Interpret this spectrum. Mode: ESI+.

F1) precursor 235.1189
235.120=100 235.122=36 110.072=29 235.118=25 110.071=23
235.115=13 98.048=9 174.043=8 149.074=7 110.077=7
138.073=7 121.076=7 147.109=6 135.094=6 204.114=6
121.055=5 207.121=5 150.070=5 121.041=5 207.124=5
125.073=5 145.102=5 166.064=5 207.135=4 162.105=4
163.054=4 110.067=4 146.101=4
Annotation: Peaks explained: 207.124 C10H15N4O+, 121.076 C7H9N2+, 110.072 C5H8N3+, 110.071 C5H8N3+. Tentatively Cyclo(his-pro), O=C1C(Cc2cnc[nH]2)N=C(O)C2CCCN12 (C11H14N4O2, [M+H]+).

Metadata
Organisms in the study include: Penicillium atramentosum, Vibrio cholerae O1 biovar El Tor
Instrument: timsTOF fleX
Preparation in this study: LC-TIMS-MS/MS and MALDI-TIMS-qTOF imaging on a timsTOF fleX; samples at 1 mg/mL in methanol.
Method: timsTOF fleX
Project: TIMSCONVERT Raw Data LC-TIMS-MS/MS MALDI-TIMS-qTOF-DD MAALDI-TIMS-qTOF-IMS
